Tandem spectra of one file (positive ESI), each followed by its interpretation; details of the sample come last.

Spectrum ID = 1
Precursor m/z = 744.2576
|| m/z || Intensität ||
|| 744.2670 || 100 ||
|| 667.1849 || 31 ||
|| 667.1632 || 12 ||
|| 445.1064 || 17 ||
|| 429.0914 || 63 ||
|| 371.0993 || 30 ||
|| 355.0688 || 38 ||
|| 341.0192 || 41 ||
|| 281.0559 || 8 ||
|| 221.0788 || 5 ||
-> Likely siloxane background ion. Retention time: 400 s.

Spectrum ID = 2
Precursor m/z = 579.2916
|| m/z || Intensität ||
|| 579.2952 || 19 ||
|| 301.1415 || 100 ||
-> Tentative composition C32H44NaO8+. Retention time: 401 s.

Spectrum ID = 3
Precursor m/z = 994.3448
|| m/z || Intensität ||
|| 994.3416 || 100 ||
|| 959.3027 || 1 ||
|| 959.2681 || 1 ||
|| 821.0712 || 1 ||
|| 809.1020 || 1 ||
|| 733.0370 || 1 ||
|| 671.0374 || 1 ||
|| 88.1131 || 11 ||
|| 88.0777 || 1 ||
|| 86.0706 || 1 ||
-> Low-mass fragments fit 88.1131 C5H14N+, 86.0706 C3H8N3+. Retention time: 405 s.

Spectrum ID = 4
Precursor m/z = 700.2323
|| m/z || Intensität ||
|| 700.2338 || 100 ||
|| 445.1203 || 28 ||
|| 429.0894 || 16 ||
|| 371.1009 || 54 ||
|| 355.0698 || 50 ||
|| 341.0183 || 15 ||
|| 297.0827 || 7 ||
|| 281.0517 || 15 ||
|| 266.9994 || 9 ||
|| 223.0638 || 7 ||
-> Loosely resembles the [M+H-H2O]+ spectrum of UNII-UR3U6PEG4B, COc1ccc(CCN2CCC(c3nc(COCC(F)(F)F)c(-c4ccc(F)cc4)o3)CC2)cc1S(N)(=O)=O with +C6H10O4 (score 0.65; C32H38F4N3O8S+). Retention time: 408 s.

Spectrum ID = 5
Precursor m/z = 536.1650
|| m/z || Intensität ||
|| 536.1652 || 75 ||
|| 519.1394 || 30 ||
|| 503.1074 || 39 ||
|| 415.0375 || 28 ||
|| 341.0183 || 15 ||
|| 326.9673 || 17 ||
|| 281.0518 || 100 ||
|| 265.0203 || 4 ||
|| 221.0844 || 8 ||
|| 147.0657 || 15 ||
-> Likely siloxane background ion. Retention time: 411 s.

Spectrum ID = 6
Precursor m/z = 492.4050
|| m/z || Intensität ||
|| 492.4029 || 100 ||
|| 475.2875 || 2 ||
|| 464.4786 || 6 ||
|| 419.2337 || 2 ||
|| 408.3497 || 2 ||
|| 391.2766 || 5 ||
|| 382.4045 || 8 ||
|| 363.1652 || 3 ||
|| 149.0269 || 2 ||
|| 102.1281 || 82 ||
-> Formula candidates: C30H54NO4+ (47% of fragment height). If right, neutral C30H53NO4, [M+H]+. Low-mass fragments fit 102.1281 C6H16N+. Retention time: 418 s.

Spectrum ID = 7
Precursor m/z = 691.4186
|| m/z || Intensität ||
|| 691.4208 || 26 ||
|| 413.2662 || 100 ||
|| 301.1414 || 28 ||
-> Tentative composition C40H60NaO8+. A better scan would help confirm this. Retention time: 418 s.

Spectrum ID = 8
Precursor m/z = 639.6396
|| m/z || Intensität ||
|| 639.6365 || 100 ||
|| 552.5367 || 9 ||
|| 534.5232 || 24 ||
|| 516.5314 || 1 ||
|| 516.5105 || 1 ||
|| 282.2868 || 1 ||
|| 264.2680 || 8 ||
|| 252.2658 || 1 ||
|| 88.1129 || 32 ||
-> Formula candidates: C40H83N2O3+ (57% of fragment height). Low-mass fragments fit 88.1129 C5H14N+. Retention time: 428 s.

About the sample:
Sample metadata: method: QTOF positive mode; run type: standard; material: lipid standards
Data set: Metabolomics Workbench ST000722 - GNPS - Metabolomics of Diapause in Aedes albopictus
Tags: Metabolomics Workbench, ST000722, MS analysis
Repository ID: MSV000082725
